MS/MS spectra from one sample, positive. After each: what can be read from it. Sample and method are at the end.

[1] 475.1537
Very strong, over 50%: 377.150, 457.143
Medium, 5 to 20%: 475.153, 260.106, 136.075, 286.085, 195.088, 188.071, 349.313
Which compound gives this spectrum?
Losses from the precursor: H2O to 457.143. Formula candidates: C23H27N2O7S+ (score 0.53, explains 93%). Assuming C23H27N2O7S+: fragments: 457.143 C23H25N2O6S+, 377.150 C22H21N2O4+, 260.106 C18H14NO+, 188.071 C11H10NO2+, 136.075 C8H10NO+. Retention 2.2 min.

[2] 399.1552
Very strong, over 50%: 381.144 [C21H21N2O5+ loss of H2O]
Strong, 20 to 50%: 399.155 [precursor]
Medium, 5 to 20%: 92.005, 130.066 [C9H8N+], 199.088 [C12H11N2O+], 248.070 [C16H10NO2+], 200.768
Identity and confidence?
Ion formula probably C21H23N2O6+. Retention 2.2 min.

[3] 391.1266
Very strong, over 50%: 391.125 [precursor]
Strong, 20 to 50%: 149.023 [C8H5O3+]
Medium, 5 to 20%: 184.075 [C12H10NO+], 71.086 [C5H11+], 312.918, 75.096
What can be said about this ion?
Likely formula C20H20N2O5 ([M+Na]+, ion C20H20N2NaO5+). This scan alone may not settle the call. Retention 2.0 min.
Structure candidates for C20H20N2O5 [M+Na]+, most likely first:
COCN1C(=O)N(COC)C(=O)C(c2ccccc2)(c2ccccc2)C1=O (0.31)
not listed (0.69)

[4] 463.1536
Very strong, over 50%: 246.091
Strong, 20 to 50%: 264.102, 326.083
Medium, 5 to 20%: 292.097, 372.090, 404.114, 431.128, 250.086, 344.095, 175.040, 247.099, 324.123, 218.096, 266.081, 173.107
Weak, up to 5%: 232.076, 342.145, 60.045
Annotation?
Losses from the precursor: CH4O to 431.128, C3H9NO2 to 372.090. Small ions: 173.107 C11H13N2+. Formula candidates: C22H27N2O7S+ (score 0.49, explains 91%). Retention 2.1 min.

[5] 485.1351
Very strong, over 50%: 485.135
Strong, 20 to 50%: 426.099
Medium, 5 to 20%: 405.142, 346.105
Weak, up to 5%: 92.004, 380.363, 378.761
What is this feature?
Formula candidates: C22H26N2NaO7S+ (score 0.12, explains 80%). Retention 2.0 min.

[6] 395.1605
Very strong, over 50%: 395.160 [precursor], 332.091 [C20H14NO4+ loss of C2H9NO], 290.080 [C18H12NO3+]
Strong, 20 to 50%: 149.023 [C8H5O3+], 262.086 [C17H12NO2+], 345.123 [C21H17N2O3+ loss of CH6O2]
Medium, 5 to 20%: 363.133 [C21H19N2O4+ loss of CH4O], 232.059 [C12H10NO4+], 364.119 [C21H18NO5+ loss of CH5N], 183.068 [C12H9NO+•], 197.107 [C13H13N2+], 250.071 [C12H12NO5+], 210.055 [C13H8NO2+], 276.101 [C18H14NO2+], 304.097 [C19H14NO3+ loss of C3H9NO2]
Weak, up to 5%: 314.083 [C20H12NO3+ loss of C2H11NO2], 377.152, 135.044 [C8H7O2+]
What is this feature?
Likely formula C22H22N2O5 ([M+H]+, ion C22H23N2O5+). Retention 2.2 min.

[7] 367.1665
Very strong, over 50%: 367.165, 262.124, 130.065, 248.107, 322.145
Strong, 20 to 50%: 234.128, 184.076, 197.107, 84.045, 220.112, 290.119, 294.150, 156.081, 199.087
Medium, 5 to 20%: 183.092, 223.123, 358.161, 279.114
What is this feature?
Losses from the precursor: CH3NO to 322.145. Small ions: 156.081 C11H10N+, 130.065 C9H8N+, 84.045 C4H6NO+. Often a marker: 130.065 (indole methylene), 84.045 (glutamate or glutamine fragment); isomers are possible. Formula candidates: C21H23N2O4+ (score 0.26, explains 85%). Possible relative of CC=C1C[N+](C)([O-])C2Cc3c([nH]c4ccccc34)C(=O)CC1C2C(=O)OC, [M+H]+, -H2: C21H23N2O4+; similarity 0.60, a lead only. Retention 2.3 min.

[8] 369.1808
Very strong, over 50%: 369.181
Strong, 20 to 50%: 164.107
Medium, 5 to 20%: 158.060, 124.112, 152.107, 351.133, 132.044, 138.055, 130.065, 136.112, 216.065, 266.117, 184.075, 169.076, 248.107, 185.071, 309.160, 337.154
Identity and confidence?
Losses from the precursor: CH4O to 337.154, C2H4O2 to 309.160. Formula candidates: C21H25N2O4+ (score 0.66, explains 95%). Top candidate: [M+H]+ of C21H24N2O4. Assuming C21H25N2O4+: assigned ions: 337.154 C20H21N2O3+, 309.160 C19H21N2O2+, 266.117 C17H16NO2+, 248.107 C17H14NO+, 216.065 C12H10NO3+, 185.071 C11H9N2O+, 184.075 C12H10NO+, 169.076 C11H9N2+, 164.107 C10H14NO+, 158.060 C10H8NO+, 152.107 C9H14NO+, 138.055 C7H8NO2+, 136.112 C9H14N+, 132.044 C8H6NO+, 130.065 C9H8N+, 124.112 C8H14N+. Retention 1.9 min.

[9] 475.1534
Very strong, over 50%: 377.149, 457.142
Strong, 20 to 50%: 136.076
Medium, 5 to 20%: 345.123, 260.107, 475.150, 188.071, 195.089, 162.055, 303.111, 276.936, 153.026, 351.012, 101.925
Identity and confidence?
Losses from the precursor: H2O to 457.142. Formula candidates: C23H27N2O7S+ (score 0.54, explains 86%). Top candidate: [M+H]+ of C23H26N2O7S. Assuming C23H27N2O7S+: main product ions: 457.142 C23H25N2O6S+, 377.149 C22H21N2O4+, 345.123 C21H17N2O3+, 260.107 C18H14NO+, 188.071 C11H10NO2+, 162.055 C9H8NO2+, 136.076 C8H10NO+. Retention 2.2 min.

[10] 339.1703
Very strong, over 50%: 339.171 [precursor], 166.086 [C9H12NO2+], 280.097 [C17H14NO3+ loss of C3H9N]
Strong, 20 to 50%: 130.065 [C9H8N+]
Medium, 5 to 20%: 162.091 [C10H12NO+], 124.075 [C7H10NO+], 279.149 [C18H19N2O+ loss of C2H4O2], 248.106 [C17H14NO+ loss of C3H9NO2], 265.133 [C17H17N2O+ loss of C3H6O2], 122.059 [C7H8NO+], 152.071 [C8H10NO2+], 307.142 [C19H19N2O2+ loss of CH4O], 220.075 [C15H10NO+], 92.004, 84.039, 63.895
Annotation?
Tentatively Perivine, CC=C1CNC2Cc3c([nH]c4ccccc34)C(=O)CC1C2C(=O)OC (C20H22N2O3, [M+H]+). Retention 1.9 min.
Structure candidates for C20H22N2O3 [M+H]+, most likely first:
Perivine, CC=C1CNC2Cc3c([nH]c4ccccc34)C(=O)CC1C2C(=O)OC (0.50)
CC=C1CN2C3CC1C(C(=O)OC)C2Cc1c3[nH]c2ccc(O)cc12 (0.04)
not listed (0.46)

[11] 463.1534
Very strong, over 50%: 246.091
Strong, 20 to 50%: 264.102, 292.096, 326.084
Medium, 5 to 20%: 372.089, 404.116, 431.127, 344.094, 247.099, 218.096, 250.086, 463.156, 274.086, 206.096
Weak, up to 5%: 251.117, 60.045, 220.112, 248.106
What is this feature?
Losses from the precursor: CH4O to 431.127, C3H9NO2 to 372.089. Formula candidates: C22H27N2O7S+ (score 0.34, explains 100%). Retention 2.2 min.

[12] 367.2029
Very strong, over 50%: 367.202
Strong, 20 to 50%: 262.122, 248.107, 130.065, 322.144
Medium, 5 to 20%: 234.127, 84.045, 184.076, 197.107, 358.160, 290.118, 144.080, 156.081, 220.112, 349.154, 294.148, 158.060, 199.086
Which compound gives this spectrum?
Losses from the precursor: C2H7N to 322.144. Small ions: 156.081 C11H10N+, 144.080 C10H10N+, 130.065 C9H8N+, 84.045 C4H6NO+. Often a marker: 130.065 (indole methylene), 84.045 (glutamate or glutamine fragment); isomers are possible. Formula candidates: C22H27N2O3+ (score 0.11, explains 91%). Retention 2.3 min.

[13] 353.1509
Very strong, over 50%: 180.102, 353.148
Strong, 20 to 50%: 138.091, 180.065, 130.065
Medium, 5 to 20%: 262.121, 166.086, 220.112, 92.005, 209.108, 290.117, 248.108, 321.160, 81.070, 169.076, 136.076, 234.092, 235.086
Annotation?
Probably not a sample metabolite as such: calcium adduct ion, CaC17H26N2O2Na+. Retention 1.8 min.

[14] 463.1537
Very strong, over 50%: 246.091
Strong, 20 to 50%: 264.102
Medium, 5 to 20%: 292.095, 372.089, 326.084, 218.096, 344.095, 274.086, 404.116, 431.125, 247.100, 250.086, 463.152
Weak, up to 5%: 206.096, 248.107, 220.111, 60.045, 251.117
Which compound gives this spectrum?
Losses from the precursor: C3H9NO2 to 372.089. Formula candidates: C22H27N2O7S+ (score 0.30, explains 97%). Retention 2.0 min.

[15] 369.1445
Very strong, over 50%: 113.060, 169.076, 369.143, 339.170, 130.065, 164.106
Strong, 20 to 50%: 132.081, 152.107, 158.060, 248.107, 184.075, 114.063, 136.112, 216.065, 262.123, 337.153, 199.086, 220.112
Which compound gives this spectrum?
Small ions: 152.107 C9H14NO+, 136.112 C9H14N+, 132.081 C9H10N+, 130.065 C9H8N+, 113.060 C6H9O2+. Often a marker: 130.065 (indole methylene); isomers are possible. Retention 2.0 min.

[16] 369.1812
Very strong, over 50%: 369.180 [precursor]
Strong, 20 to 50%: 159.092 [C10H11N2+], 351.171 [C21H23N2O3+ loss of H2O], 291.148 [C19H19N2O+ loss of C2H6O3]
Medium, 5 to 20%: 351.132, 168.080 [C12H10N+], 144.081 [C10H10N+], 171.091 [C11H11N2+], 319.141, 228.101 [C14H14NO2+], 130.065 [C9H8N+], 248.107 [C17H14NO+], 358.243, 254.828, 309.157, 333.875, 292.758, 132.080 [C9H10N+]
Which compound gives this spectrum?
Likely formula C21H24N2O4 ([M+H]+, ion C21H25N2O4+). Retention 2.2 min.

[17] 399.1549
Very strong, over 50%: 381.144 [C21H21N2O5+ loss of H2O]
Strong, 20 to 50%: 399.154 [precursor]
Medium, 5 to 20%: 236.071 [C15H10NO2+], 199.086 [C12H11N2O+], 307.107 [C18H15N2O3+ loss of C3H8O3], 158.059, 321.124 [C19H17N2O3+ loss of C2H6O3], 184.076 [C12H10NO+], 234.089, 290.082 [C18H12NO3+], 296.092 [C17H14NO4+], 194.060 [C13H8NO+], 140.012, 208.076 [C14H10NO+], 124.914, 265.028
Weak, up to 5%: 111.044 [C6H7O2+]
What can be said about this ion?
Ion formula probably C21H23N2O6+. Retention 2.2 min.

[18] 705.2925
Very strong, over 50%: 353.150 [C20H21N2O4+]
Medium, 5 to 20%: 311.139 [C18H19N2O3+], 180.066 [C9H10NO3+], 279.113 [C17H15N2O2+], 122.060 [C7H8NO+]
Weak, up to 5%: 138.055, 321.123
Which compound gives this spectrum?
Likely formula C20H20N2O4 ([2M+H]+, ion C40H41N4O8+). This ion alone may not settle the call. Retention 2.3 min.

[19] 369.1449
Very strong, over 50%: 266.118 [C17H16NO2+], 369.143 [precursor], 351.134 [C20H19N2O4+ loss of H2O]
Strong, 20 to 50%: 248.107 [C17H14NO+], 220.111 [C16H14N+], 280.134 [C18H18NO2+ loss of C2H3NO3], 326.138 [C19H20NO4+ loss of HNCO]
Medium, 5 to 20%: 294.113 [C18H16NO3+ loss of C2H5NO2], 337.119 [C19H17N2O4+ loss of CH4O], 185.071 [C11H9N2O+], 130.065 [C9H8N+], 291.114, 319.108 [C19H15N2O3+ loss of CH6O2], 222.128 [C16H16N+], 169.077, 132.081 [C9H10N+], 309.121, 108.118
What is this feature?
Ion formula probably C20H21N2O5+. Retention 2.1 min.

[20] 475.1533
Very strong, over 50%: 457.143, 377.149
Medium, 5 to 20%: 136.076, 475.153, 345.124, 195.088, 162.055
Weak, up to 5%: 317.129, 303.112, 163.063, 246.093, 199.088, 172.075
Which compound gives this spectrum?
Losses from the precursor: H2O to 457.143. Small ions: 136.076 C8H10NO+. Often a marker: 136.076 (tyrosine immonium); isomers are possible. Retention 2.3 min.

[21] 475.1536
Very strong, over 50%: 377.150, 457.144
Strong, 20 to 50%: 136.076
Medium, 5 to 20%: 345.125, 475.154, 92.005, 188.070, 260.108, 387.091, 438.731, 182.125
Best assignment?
Losses from the precursor: H2O to 457.144. Small ions: 136.076 C8H10NO+. Often a marker: 136.076 (tyrosine immonium); isomers are possible. Retention 2.3 min.

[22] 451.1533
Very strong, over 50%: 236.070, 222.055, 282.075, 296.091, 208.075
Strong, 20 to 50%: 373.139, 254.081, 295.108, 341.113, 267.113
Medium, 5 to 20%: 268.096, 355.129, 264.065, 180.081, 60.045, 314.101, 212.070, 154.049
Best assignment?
Small ions: 60.045 C2H6NO+. Formula candidates: C21H27N2O7S+ (score 0.43, explains 100%). Retention 1.9 min.

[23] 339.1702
Very strong, over 50%: 280.096 [C17H14NO3+ loss of C3H9N]
Strong, 20 to 50%: 339.170 [precursor], 166.086 [C9H12NO2+]
Medium, 5 to 20%: 220.076 [C15H10NO+], 130.065 [C9H8N+], 279.150 [C18H19N2O+ loss of C2H4O2]
Weak, up to 5%: 280.128, 124.075 [C7H10NO+], 122.060 [C7H8NO+], 162.091 [C10H12NO+], 248.071, 307.145
Identity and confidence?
Tentatively Perivine, CC=C1CNC2Cc3c([nH]c4ccccc34)C(=O)CC1C2C(=O)OC (C20H22N2O3, [M+H]+). Retention 1.8 min.
Structure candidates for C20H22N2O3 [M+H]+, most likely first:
Perivine, CC=C1CNC2Cc3c([nH]c4ccccc34)C(=O)CC1C2C(=O)OC (0.51)
CC=C1CN2C3CC1C(C(=O)OC)C2Cc1c3[nH]c2ccc(O)cc12 (0.04)
not listed (0.45)

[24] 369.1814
Very strong, over 50%: 369.182 [precursor]
Strong, 20 to 50%: 309.161 [C19H21N2O2+ loss of C2H4O2]
Medium, 5 to 20%: 173.071 [C10H9N2O+], 158.061 [C10H8NO+], 107.086 [C8H11+]
Weak, up to 5%: 130.066 [C9H8N+], 341.189, 239.082 [C14H11N2O2+], 226.086 [C14H12NO2+], 79.055 [C6H7+], 281.163 [C18H21N2O+ loss of C3H4O3], 280.099, 108.081 [C7H10N+], 160.075 [C10H10NO+], 351.132, 184.075 [C12H10NO+], 137.096 [C9H13O+], 222.252
Annotation?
Likely formula C21H24N2O4 ([M+H]+, ion C21H25N2O4+). Retention 2.3 min.
Structure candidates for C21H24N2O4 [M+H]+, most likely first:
CCC1CC2CC3(C(=O)OC)C4=Nc5ccccc5C4(O)CCN(C2=O)C13 (0.30)
CCC12CCCN3CC(=O)c4c(n(c5ccccc45)C(O)(C(=O)OC)C1)C32 (0.06)
not listed (0.64)

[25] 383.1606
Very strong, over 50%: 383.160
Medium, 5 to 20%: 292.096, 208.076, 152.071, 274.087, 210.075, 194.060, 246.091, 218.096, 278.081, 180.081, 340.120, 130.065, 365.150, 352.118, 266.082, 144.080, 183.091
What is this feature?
Losses from the precursor: H2O to 365.150, CH5N to 352.118, C8H13NO5 to 180.081. Formula candidates: C21H23N2O5+ (score 0.88, explains 91%). Top candidate: [M+H]+ of C21H22N2O5. Assuming C21H23N2O5+: assigned ions: 365.150 C21H21N2O4+, 352.118 C20H18NO5+, 292.096 C18H14NO3+, 278.081 C17H12NO3+, 274.087 C18H12NO2+, 266.082 C16H12NO3+, 246.091 C17H12NO+, 218.096 C16H12N+, 210.075 C10H12NO4+, 208.076 C14H10NO+, 194.060 C13H8NO+, 183.091 C12H11N2+, 180.081 C13H10N+, 152.071 C8H10NO2+, 144.080 C10H10N+, 130.065 C9H8N+. Retention 2.1 min.

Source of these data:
MS platform: LTQ Orbitrap
Sample metadata: material: pure plant-isolated natural compound; method: positive mode, LTQ Orbitrap; run type: standard
Project: MSMS-Chooser-[PF017811-01]
